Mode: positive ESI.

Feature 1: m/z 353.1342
67.055 (5, C5H7+), 70.066 (12, C4H8N+), 72.082 (5, C4H10N+), 81.034 (5, C5H5O+), 84.045 (8, C4H6NO+), 84.082 (7, C5H10N+), 86.097 (4, C5H12N+), 95.050 (21, C6H7O+), 97.029 (5, C5H5O2+), 110.072 (8), 123.045 (28, C7H7O2+), 123.092 (7, C7H11N2+), 130.050 (5, C5H8NO3+), 135.092 (12, C8H11N2+), 149.108 (5, C9H13N2+), 153.067 (5, C7H9N2O2+), 177.103 (26, C10H13N2O+), 181.098 (5, C9H13N2O2+), 195.113 (21, C10H15N2O2+), 199.109 (11, C9H15N2O3+), 213.124 (100, C10H17N2O3+), 227.139 (8), 263.140 (8, C14H19N2O3+ loss of C2H2O4), 275.105 (6, C14H15N2O4+ loss of C2H6O3), 308.101 (5), 317.115 (7, C16H17N2O5+ loss of 2 H2O), 335.124 (13), 353.134 (65, C16H21N2O7+ precursor)
Annotation: Best ion formula, uncertain: C16H21N2O7+. Another ion of the same compound would help confirm this. It comes off at 4.7 min.

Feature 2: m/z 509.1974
57.034 (12, C3H5O+), 69.034 (10, C4H5O+), 70.066 (7, C4H8N+), 73.029 (28, C3H5O2+), 84.045 (7, C4H6NO+), 84.081 (5, C5H10N+), 85.029 (12, C4H5O2+), 97.029 (26, C5H5O2+), 109.029 (6, C6H5O2+), 115.039 (16, C5H7O3+), 127.039 (6, C6H7O3+), 130.050 (10, C5H8NO3+), 133.050 (7, C5H9O4+), 197.091 (5), 221.129 (6, C12H17N2O2+), 226.072 (6, C10H12NO5+), 227.076 (8), 227.103 (12, C10H15N2O4+), 245.086 (9), 245.114 (100, C10H17N2O5+), 263.140 (18, C14H19N2O3+), 269.115 (5, C12H17N2O5+), 287.127 (7), 297.103 (15), 305.134 (25), 329.134 (16), 347.146 (15, C14H23N2O8+), 419.118 (10)
Annotation: Best ion formula, uncertain: C20H33N2O13+. It comes off at 4.7 min.

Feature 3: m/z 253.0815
69.034 (9, C4H5O+), 70.066 (5, C4H8N+), 72.082 (3), 84.045 (9, C4H6NO+), 85.029 (3), 86.097 (4), 96.045 (3), 97.029 (3), 110.072 (16), 111.045 (4, C6H7O2+), 112.040 (4, C5H6NO2+), 116.071 (4, C5H10NO2+), 124.040 (86, C6H6NO2+), 129.055 (7, C6H9O3+), 130.050 (54, C5H8NO3+), 142.050 (3), 147.066 (3), 156.077 (5), 165.055 (7, C9H9O3+ loss of C2H4N2O2), 194.081 (3), 207.083 (4), 207.114 (7), 208.097 (22), 217.070 (4), 235.080 (10), 235.119 (13), 236.092 (4), 253.084 (100, C11H13N2O5+ precursor)
Annotation: Best ion formula, uncertain: C11H13N2O5+. It comes off at 4.7 min.

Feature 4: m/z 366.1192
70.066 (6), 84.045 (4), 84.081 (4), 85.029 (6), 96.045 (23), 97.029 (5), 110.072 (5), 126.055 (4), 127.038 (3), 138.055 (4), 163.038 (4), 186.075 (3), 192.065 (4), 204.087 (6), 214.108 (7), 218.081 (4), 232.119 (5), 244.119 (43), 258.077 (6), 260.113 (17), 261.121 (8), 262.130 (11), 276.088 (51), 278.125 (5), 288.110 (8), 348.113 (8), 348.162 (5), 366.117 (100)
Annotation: Fragments with one fitting formula: 110.072 C5H8N3+, 97.029 C5H5O2+, 96.045 C5H6NO+, 85.029 C4H5O2+, 84.081 C5H10N+, 84.045 C4H6NO+, 70.066 C4H8N+. Candidate ion formulas, none certain: C17H20NO8+, score 0.34. It comes off at 4.7 min.

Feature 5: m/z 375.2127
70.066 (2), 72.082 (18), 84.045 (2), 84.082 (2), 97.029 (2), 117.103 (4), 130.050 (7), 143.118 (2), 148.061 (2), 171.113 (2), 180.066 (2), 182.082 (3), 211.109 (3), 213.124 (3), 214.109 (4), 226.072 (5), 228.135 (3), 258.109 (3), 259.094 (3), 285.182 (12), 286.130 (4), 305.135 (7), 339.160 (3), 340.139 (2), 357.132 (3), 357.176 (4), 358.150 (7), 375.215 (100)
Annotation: Fragments with one fitting formula: 171.113 C8H15N2O2+, 143.118 C7H15N2O+, 130.050 C5H8NO3+, 117.103 C5H13N2O+, 97.029 C5H5O2+, 84.082 C5H10N+, 84.045 C4H6NO+, 72.082 C4H10N+, 70.066 C4H8N+. It comes off at 4.7 min.

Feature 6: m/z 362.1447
70.066 (14, C4H8N+), 72.082 (7, C4H10N+), 73.029 (5, C3H5O2+), 81.034 (5, C5H5O+), 84.081 (5, C5H10N+), 86.097 (5, C5H12N+), 97.029 (5, C5H5O2+), 102.055 (5, C4H8NO2+), 110.072 (5), 111.045 (7, C6H7O2+), 116.071 (4, C5H10NO2+), 136.062 (6), 166.087 (9, C9H12NO2+), 178.087 (11, C10H12NO2+), 182.082 (20, C9H12NO3+), 183.113 (18), 194.082 (13, C10H12NO3+), 196.097 (14, C10H14NO3+), 200.092 (5, C9H14NO4+), 201.124 (16), 212.092 (100, C10H14NO4+), 230.103 (74, C10H16NO5+), 274.141 (21), 316.150 (6), 344.130 (10), 344.172 (7), 345.166 (5), 362.144 (35, C15H24NO9+ precursor)
Annotation: Ion C15H24NO9+, likely [M+H]+ of C15H23NO9; structure open. It comes off at 4.7 min.

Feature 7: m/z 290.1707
55.055 (3), 70.066 (5, C4H8N+), 72.082 (100, C4H10N+), 84.045 (4), 84.081 (3), 86.097 (18, C5H12N+), 88.040 (7, C3H6NO2+), 97.029 (5, C5H5O2+), 102.056 (4, C4H8NO2+), 110.072 (3), 120.066 (16, C4H10NO3+), 127.040 (3), 128.071 (3), 130.050 (5, C5H8NO3+), 141.102 (4, C7H13N2O+), 143.118 (49, C7H15N2O+), 157.134 (5, C8H17N2O+), 158.082 (6, C7H12NO3+), 158.118 (4), 171.113 (24, C8H15N2O2+), 173.093 (27, C7H13N2O3+), 173.129 (11, C8H17N2O2+), 187.108 (67, C8H15N2O3+), 191.103 (19, C7H15N2O4+ loss of C5H9NO), 244.118 (4, C11H18NO5+ loss of CH6N2), 254.101 (4), 272.115 (8), 272.161 (4, C12H22N3O4+ loss of H2O)
Annotation: Tentatively Val-Ala-Thr, CC(NC(=O)C(N)C(C)C)C(=O)NC(C(=O)O)C(C)O or a related isomer (C12H23N3O5, [M+H]+). It comes off at 4.8 min.
Candidates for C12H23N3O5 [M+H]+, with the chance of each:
0.54 Val-Ala-Thr, CC(NC(=O)C(N)C(C)C)C(=O)NC(C(=O)O)C(C)O
0.03 Ala-Val-Thr, CC(N)C(=O)NC(C(=O)NC(C(=O)O)C(C)O)C(C)C
0.43 none of these

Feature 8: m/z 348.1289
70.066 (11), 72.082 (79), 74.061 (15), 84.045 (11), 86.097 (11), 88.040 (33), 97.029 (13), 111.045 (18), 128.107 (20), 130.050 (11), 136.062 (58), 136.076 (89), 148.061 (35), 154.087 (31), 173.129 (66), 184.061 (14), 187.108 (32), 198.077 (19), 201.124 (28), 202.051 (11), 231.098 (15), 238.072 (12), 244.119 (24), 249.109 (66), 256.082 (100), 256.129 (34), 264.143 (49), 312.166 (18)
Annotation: Fragments with one fitting formula: 173.129 C8H17N2O2+, 154.087 C8H12NO2+, 136.076 C8H10NO+, 136.062 C5H6N5+, 130.050 C5H8NO3+, 128.107 C7H14NO+, 111.045 C6H7O2+, 97.029 C5H5O2+, 88.040 C3H6NO2+, 86.097 C5H12N+, 84.045 C4H6NO+, 74.061 C3H8NO+, 72.082 C4H10N+, 70.066 C4H8N+. Often a marker: 136.076 (tyrosine immonium), 136.062 (protonated adenine); isomers are possible. It comes off at 4.7 min.

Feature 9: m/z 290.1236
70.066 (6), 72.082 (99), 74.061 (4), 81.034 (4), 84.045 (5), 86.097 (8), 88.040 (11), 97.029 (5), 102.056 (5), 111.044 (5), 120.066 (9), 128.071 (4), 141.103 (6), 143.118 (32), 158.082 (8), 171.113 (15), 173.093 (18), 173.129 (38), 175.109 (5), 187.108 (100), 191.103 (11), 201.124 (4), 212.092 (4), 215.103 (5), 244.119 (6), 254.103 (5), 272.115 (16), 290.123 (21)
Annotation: Best ion formula, uncertain: C12H20NO7+. Some main peaks are unassigned, so the spectrum may be mixed. It comes off at 4.7 min.

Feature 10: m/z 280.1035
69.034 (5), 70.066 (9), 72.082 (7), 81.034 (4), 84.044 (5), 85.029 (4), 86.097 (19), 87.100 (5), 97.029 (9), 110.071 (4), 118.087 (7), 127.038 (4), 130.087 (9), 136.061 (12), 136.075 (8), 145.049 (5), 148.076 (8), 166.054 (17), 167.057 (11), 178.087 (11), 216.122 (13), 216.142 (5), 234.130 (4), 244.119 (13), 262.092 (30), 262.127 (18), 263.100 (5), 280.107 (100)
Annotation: Fragments with one fitting formula: 167.057 C6H7N4O2+, 130.087 C6H12NO2+, 118.087 C5H12NO2+, 97.029 C5H5O2+, 86.097 C5H12N+, 85.029 C4H5O2+, 84.044 C4H6NO+, 81.034 C5H5O+, 72.082 C4H10N+, 70.066 C4H8N+, 69.034 C4H5O+. Often a marker: 86.097 (leucine or isoleucine immonium), 84.044 (glutamate or glutamine fragment), 70.066 (proline immonium); isomers are possible. It comes off at 4.7 min.

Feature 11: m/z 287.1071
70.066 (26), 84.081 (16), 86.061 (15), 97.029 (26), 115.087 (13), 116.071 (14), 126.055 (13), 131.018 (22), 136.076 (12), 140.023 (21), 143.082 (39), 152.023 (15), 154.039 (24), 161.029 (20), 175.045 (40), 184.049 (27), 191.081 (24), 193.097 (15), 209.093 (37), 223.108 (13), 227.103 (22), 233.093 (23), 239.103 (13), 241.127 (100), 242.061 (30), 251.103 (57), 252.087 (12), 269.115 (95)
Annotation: Fragments with one fitting formula: 143.082 C6H11N2O2+, 136.076 C8H10NO+, 116.071 C5H10NO2+, 115.087 C5H11N2O+, 97.029 C5H5O2+, 86.061 C4H8NO+, 84.081 C5H10N+, 70.066 C4H8N+. Often a marker: 84.081 (lysine or pipecolate immonium), 70.066 (proline immonium); isomers are possible. It comes off at 4.8 min.

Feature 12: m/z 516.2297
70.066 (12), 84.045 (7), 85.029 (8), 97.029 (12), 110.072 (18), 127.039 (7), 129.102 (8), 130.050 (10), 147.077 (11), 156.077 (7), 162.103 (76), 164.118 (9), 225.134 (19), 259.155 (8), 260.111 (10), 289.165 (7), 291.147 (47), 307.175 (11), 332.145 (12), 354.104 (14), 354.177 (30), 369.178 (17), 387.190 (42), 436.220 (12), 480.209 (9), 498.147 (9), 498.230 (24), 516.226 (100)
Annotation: Precursor loses C5H7NO3 to 387.190. Fragments with one fitting formula: 164.118 C9H14N3+, 162.103 C9H12N3+, 147.077 C5H11N2O3+, 130.050 C5H8NO3+, 127.039 C6H7O3+, 110.072 C5H8N3+, 97.029 C5H5O2+, 85.029 C4H5O2+, 84.045 C4H6NO+, 70.066 C4H8N+. Often a marker: 110.072 (histidine immonium), 70.066 (proline immonium); isomers are possible. Candidate ion formulas, none certain: C21H34N5O10+, score 0.09. It comes off at 4.7 min.

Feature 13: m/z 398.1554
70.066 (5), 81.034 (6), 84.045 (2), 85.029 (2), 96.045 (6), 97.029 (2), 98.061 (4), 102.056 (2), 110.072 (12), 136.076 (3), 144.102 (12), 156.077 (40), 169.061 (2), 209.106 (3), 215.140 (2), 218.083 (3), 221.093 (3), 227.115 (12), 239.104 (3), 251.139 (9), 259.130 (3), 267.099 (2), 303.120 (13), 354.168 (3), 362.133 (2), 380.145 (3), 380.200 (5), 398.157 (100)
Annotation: Candidate ion formulas, none certain: C17H24N3O8+, score 0.88. Top candidate: [M+H]+ of C17H23N3O8. Assuming C17H24N3O8+: fragment formulas: 354.168 C16H24N3O6+, 303.120 C12H19N2O7+, 267.099 C12H15N2O5+, 259.130 C11H19N2O5+, 251.139 C13H19N2O3+, 239.104 C11H15N2O4+, 221.093 C11H13N2O3+, 218.083 C12H12NO3+, 215.140 C10H19N2O3+, 169.061 C7H9N2O3+, 156.077 C6H10N3O2+, 144.102 C7H14NO2+, 136.076 C8H10NO+, 110.072 C5H8N3+, 102.056 C4H8NO2+, 98.061 C5H8NO+, 97.029 C5H5O2+, 96.045 C5H6NO+, 85.029 C4H5O2+, 84.045 C4H6NO+, 81.034 C5H5O+, 70.066 C4H8N+. It comes off at 4.8 min.

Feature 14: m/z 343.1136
69.034 (6, C4H5O+), 70.066 (66, C4H8N+), 71.069 (21), 81.034 (6, C5H5O+), 97.029 (13, C5H5O2+), 127.040 (8, C6H7O3+), 136.076 (11, C8H10NO+), 140.034 (9, C6H6NO3+), 140.071 (5, C7H10NO2+), 148.076 (51, C9H10NO+), 165.055 (15, C9H9O3+), 168.066 (47, C8H10NO3+), 180.103 (8, C10H14NO2+), 181.106 (10), 182.082 (23, C9H12NO3+), 194.082 (85, C10H12NO3+), 196.062 (7, C9H10NO4+), 245.114 (48, C10H17N2O5+ loss of C4H2O3), 246.117 (100), 260.092 (6), 280.119 (51), 297.110 (20, C13H17N2O6+ loss of CH2O2), 298.130 (8), 308.114 (56), 325.104 (16, C14H17N2O7+ loss of H2O), 325.144 (11), 326.124 (58), 343.113 (26, C14H19N2O8+ precursor)
Annotation: Best ion formula, uncertain: C14H19N2O8+. Another ion of the same compound would help confirm this. It comes off at 4.7 min.

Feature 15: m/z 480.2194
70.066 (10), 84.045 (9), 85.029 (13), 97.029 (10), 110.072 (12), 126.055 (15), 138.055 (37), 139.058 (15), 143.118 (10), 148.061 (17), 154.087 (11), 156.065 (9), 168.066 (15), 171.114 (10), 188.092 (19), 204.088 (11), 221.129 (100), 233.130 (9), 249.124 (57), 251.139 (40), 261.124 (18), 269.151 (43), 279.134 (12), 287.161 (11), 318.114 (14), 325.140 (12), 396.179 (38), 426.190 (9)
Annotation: Fragments with one fitting formula: 171.114 C8H15N2O2+, 138.055 C7H8NO2+, 126.055 C6H8NO2+, 110.072 C5H8N3+, 97.029 C5H5O2+, 85.029 C4H5O2+, 84.045 C4H6NO+, 70.066 C4H8N+. It comes off at 4.7 min.

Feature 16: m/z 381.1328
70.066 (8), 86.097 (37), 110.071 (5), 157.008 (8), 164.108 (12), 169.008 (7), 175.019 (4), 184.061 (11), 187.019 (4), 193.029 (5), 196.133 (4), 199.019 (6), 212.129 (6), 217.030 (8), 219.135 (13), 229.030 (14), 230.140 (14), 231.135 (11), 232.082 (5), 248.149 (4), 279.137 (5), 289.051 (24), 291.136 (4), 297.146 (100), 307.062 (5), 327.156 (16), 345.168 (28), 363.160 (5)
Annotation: Fragments with one fitting formula: 164.108 C10H14NO+, 110.071 C5H8N3+, 86.097 C5H12N+, 70.066 C4H8N+. Often a marker: 86.097 (leucine or isoleucine immonium); isomers are possible. It comes off at 4.7 min.

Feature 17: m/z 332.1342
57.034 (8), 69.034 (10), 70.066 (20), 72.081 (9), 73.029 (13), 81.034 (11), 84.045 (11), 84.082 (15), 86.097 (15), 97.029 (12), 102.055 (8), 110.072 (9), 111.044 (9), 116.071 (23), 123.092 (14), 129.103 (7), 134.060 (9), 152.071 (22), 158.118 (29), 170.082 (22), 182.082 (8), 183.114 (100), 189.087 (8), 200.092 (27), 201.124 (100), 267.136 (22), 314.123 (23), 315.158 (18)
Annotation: Ion C14H22NO8+, likely [M+H]+ of C14H21NO8; structure open. It comes off at 4.7 min.

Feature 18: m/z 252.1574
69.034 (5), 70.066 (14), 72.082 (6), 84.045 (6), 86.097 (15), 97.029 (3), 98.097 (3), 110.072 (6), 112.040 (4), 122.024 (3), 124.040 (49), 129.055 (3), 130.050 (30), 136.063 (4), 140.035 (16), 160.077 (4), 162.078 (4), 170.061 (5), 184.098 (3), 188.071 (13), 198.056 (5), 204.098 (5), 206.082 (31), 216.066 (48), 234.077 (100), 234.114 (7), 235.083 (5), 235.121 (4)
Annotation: Fragments with one fitting formula: 130.050 C5H8NO3+, 86.097 C5H12N+, 84.045 C4H6NO+, 72.082 C4H10N+, 70.066 C4H8N+, 69.034 C4H5O+. Often a marker: 86.097 (leucine or isoleucine immonium); isomers are possible. It comes off at 4.7 min.

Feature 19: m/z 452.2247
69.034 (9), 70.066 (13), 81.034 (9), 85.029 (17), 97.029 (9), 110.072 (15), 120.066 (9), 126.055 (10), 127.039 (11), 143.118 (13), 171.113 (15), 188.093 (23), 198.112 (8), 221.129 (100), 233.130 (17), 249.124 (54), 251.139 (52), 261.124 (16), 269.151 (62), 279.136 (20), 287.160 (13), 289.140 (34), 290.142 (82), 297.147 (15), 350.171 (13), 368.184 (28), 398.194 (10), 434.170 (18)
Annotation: Fragments with one fitting formula: 171.113 C8H15N2O2+, 120.066 C4H10NO3+, 110.072 C5H8N3+, 97.029 C5H5O2+, 85.029 C4H5O2+, 81.034 C5H5O+, 70.066 C4H8N+, 69.034 C4H5O+. It comes off at 4.8 min.

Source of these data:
Source given for the study: cereal vinegar sediment (food)
Instrument: Q Exactive HF-X
This injection: extract: 80% methanol; material: cereal vinegar sediment; method: positive mode, HSS T3, Q Exactive HF-X
Project: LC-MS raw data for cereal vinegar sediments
